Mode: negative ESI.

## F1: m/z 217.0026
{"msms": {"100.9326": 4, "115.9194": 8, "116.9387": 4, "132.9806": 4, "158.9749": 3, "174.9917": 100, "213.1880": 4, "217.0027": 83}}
Reads as inorganic or metal-containing ion. This scan alone may not settle the call. It comes off at 11.0 min. Collision energy 30.

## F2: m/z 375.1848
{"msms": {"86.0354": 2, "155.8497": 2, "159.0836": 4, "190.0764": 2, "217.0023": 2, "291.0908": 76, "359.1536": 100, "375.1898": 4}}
Tentative formulas, best first: C20H28N2O3P- (score 0.56, explains 76%). If right, neutral C20H29N2O3P, [M-H]-. If C20H28N2O3P-: main product ions: 359.1536 C19H24N2O3P-, 291.0908 C14H16N2O3P-. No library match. It comes off at 2.4 min. Collision energy 30.

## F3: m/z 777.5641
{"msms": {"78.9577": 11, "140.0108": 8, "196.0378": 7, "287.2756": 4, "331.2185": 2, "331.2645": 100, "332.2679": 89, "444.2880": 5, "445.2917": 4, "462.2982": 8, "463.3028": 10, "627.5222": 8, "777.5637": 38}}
Ion formula C45H79NO7P-; adduct and structure open. What was isolated is the M+1 isotope of that ion. It comes off at 5.7 min. Collision energy 30.

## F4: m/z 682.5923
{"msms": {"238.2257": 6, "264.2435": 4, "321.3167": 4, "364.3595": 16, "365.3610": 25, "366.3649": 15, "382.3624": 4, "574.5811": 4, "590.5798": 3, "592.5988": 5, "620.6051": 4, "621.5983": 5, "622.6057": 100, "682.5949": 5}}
No confident formula. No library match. It comes off at 7.5 min. Collision energy 30.

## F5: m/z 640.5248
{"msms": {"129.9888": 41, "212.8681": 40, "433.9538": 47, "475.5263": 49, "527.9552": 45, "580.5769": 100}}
Reads as inorganic or metal-containing ion. The spectrum may be mixed. It comes off at 6.7 min. Collision energy 30.

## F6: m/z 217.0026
{"msms": {"115.9195": 8, "132.9809": 4, "174.9917": [100, "C5H4ClN2O3- (C2H2O lost)"], "217.0027": [88, "C7H6ClN2O4- precursor"]}}
Ion formula probably C7H6ClN2O4-. This scan alone may not settle the call. It comes off at 12.7 min. Collision energy 30.

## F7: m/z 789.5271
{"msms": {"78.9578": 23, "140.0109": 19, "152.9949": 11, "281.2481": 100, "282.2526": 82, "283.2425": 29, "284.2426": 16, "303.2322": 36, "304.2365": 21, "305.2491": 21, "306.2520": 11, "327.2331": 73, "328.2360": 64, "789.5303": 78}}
Lipid PE 40:7 (C45H76NO8P, [M-H]-); chains and positions are not fixed. What was isolated is the M+1 isotope of that ion. It comes off at 4.9 min. Collision energy 30.

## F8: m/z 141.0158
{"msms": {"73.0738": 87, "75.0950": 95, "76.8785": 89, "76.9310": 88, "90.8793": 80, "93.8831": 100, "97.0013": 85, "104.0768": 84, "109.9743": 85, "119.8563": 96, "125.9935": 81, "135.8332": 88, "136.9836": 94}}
Reads as inorganic or metal-containing ion. It comes off at 12.8 min. Collision energy 30.

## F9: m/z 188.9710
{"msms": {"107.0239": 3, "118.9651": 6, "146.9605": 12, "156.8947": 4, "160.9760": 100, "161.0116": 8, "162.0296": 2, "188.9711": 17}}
Reads as inorganic or metal-containing ion. It comes off at 8.0 min. Collision energy 30.

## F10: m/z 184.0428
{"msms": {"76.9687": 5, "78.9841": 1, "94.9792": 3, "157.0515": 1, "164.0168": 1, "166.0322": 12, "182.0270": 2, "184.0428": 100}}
Mass differences fit H2O to 166.0322. No confident formula. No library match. It comes off at 11.1 min. Collision energy 30.

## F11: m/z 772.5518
{"msms": {"78.9577": 35, "134.9838": 2, "152.9948": 4, "267.2694": [35, "C18H35O-"], "281.2499": 4, "403.2619": [100, "C21H40O5P-"], "421.2729": [20, "C21H42O6P-"], "685.5186": [51, "C39H74O7P- (C3H5NO2 lost)"], "772.5498": [15, "C42H79NO9P- precursor"]}}
Tentatively the lipid PS O-36:2 (C42H80NO9P, [M-H]-). It comes off at 5.2 min. Collision energy 30.

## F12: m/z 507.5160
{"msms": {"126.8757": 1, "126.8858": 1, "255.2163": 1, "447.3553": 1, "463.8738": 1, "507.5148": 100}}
Reads as inorganic or metal-containing ion. It comes off at 8.7 min. Collision energy 30.

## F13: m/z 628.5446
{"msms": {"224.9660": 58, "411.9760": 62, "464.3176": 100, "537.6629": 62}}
Reads as inorganic or metal-containing ion. It comes off at 6.9 min. Collision energy 30.

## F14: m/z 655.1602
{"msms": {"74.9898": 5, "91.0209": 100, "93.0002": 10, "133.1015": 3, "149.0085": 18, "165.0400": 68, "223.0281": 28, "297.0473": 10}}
No confident formula. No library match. It comes off at 3.3 min. Collision energy 30.

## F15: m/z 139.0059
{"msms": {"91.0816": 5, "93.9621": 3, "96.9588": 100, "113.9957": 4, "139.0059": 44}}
Reads as inorganic or metal-containing ion. It comes off at 4.8 min. Collision energy 30.

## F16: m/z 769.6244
{"msms": {"78.9577": 59, "140.0108": [61, "C2H7NO4P-"], "769.6242": [100, "C44H86N2O6P- precursor"]}}
C44H86N2O6P-; most likely C44H87N2O6P as [M-H]-. No structure assigned. This scan alone may not settle the call. It comes off at 6.6 min. Collision energy 30.

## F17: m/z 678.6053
{"msms": {"237.2213": 13, "263.2390": 4, "319.3011": [10, "C22H39O-"], "336.3269": [7, "C22H42NO-"], "337.3123": 4, "362.3433": [50, "C24H44NO-"], "378.3366": 3, "390.3751": [7, "C26H48NO-"], "570.5604": 4, "586.5616": 3, "588.5714": [7, "C39H74NO2- (C3H6O3 lost)"], "618.4652": 2, "618.5836": [100, "C40H76NO3- (C2H4O2 lost)"], "618.7030": 3}}
Tentatively the lipid Cer 40:2;O2 (C40H77NO3, [M+CH3COO]-). It comes off at 6.8 min. Collision energy 30.

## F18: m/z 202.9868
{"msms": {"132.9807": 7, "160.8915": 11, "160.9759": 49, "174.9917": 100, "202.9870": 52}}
Mass differences fit CO to 174.9917, C2H2O to 160.9759. Tentative formulas, best first: C5H4N2O5P- (score 0.65, explains 74%). If C5H4N2O5P-: peaks explained: 174.9917 C4H4N2O4P-, 160.9759 C3H2N2O4P-, 132.9807 C2H2N2O3P-. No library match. It comes off at 11.6 min. Collision energy 30.

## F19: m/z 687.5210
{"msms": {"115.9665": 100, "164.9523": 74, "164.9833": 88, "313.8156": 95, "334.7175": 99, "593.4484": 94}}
Reads as inorganic or metal-containing ion. It comes off at 6.2 min. Collision energy 30.

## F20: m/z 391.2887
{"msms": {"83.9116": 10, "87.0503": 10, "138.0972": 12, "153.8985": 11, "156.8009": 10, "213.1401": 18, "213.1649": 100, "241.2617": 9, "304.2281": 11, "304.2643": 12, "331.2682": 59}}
Tentative formulas, best first: C21H43O4S- (score 0.15, explains 37%). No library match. It comes off at 11.9 min. Collision energy 30.

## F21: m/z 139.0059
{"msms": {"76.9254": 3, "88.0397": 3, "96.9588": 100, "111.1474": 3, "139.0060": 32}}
Reads as inorganic or metal-containing ion. It comes off at 8.9 min. Collision energy 30.

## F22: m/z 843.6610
{"msms": {"78.9577": 38, "168.0422": [40, "C4H11NO4P-"], "769.6243": [100, "C44H86N2O6P- (C3H6O2 lost)"]}}
Ion formula probably C47H92N2O8P-. Class: Sphingolipids. It comes off at 5.9 min. Collision energy 30.

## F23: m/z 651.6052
{"msms": {"78.1794": 3, "92.8053": 4, "95.1627": 3, "217.5426": 13, "325.3221": [42, "C20H41N2O-"], "464.7166": 4, "591.5837": [100, "C38H75N2O2- (C2H4O2 lost)"]}}
Ion formula C40H79N2O4-; adduct and structure open. It comes off at 7.2 min. Collision energy 30.

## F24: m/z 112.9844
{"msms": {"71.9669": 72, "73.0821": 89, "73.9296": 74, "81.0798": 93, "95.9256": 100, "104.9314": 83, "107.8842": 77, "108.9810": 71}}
Reads as inorganic or metal-containing ion. It comes off at 8.5 min. Collision energy 30.

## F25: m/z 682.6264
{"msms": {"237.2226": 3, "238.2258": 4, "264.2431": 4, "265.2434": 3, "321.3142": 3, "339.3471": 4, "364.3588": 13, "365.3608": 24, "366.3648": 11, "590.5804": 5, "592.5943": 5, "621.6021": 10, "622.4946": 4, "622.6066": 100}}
Tentative formulas, best first: C44H80N3O2- (score 0.43, explains 47%). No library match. The spectrum may be mixed. It comes off at 7.5 min. Collision energy 30.

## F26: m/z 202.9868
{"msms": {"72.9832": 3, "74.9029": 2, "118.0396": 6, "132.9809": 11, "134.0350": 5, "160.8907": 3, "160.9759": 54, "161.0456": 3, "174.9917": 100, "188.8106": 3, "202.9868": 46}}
Mass differences fit CO to 174.9917, C2H2O to 160.9759. Tentative formulas, best first: C6H4ClN2O4- (score 0.59, explains 61%). If right, neutral C6H5ClN2O4, [M-H]-. If C6H4ClN2O4-: main product ions: 174.9917 C5H4ClN2O3-, 160.9759 C4H2ClN2O3-, 132.9809 C3H2ClN2O2-. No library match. It comes off at 3.4 min. Collision energy 30.

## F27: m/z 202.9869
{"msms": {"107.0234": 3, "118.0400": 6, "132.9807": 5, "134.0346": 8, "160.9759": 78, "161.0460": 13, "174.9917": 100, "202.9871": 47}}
Mass differences fit CO to 174.9917, C2H2O to 160.9759. Tentative formulas, best first: C6H4ClN2O4- (score 0.52, explains 66%). If C6H4ClN2O4-: main product ions: 174.9917 C5H4ClN2O3-, 160.9759 C4H2ClN2O3-, 132.9807 C3H2ClN2O2-. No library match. It comes off at 2.6 min. Collision energy 30.

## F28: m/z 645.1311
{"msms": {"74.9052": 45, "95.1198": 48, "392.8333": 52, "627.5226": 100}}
Reads as inorganic or metal-containing ion. It comes off at 3.3 min. Collision energy 30.

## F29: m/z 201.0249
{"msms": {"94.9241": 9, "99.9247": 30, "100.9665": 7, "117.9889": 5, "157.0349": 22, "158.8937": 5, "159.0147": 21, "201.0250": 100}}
Mass differences fit C2H2O to 159.0147, CO2 to 157.0349. No confident formula. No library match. It comes off at 13.0 min. Collision energy 30.

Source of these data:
Organism or sample type: Homo sapiens
MS platform: Thermo Q Exactive HF hybrid Orbitrap
Genotype: HADHA mutant
Treatment: fatty acid supplementation
Method: reversed phase C18, negative mode
Material: iPSC-derived cardiomyocytes
Time: 6 days
Mass range: lowmz
Title: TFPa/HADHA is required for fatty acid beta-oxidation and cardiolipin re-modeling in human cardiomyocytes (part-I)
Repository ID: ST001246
